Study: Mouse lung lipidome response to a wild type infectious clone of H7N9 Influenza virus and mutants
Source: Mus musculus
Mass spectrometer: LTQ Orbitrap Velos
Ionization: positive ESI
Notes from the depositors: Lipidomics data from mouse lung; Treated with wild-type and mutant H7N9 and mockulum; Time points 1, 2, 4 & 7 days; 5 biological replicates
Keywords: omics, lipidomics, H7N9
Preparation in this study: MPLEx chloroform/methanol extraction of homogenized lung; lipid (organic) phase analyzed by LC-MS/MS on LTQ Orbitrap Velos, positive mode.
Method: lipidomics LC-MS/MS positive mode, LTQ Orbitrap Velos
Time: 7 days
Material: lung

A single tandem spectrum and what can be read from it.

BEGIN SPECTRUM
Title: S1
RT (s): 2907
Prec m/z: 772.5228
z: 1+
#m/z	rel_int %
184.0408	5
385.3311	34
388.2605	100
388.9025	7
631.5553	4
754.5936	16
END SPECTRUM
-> Composition C45H75NO7P+; not identified further. A better scan would help confirm this. Estimated probability 0.97.
Peak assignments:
385.3311: C23H45O4+
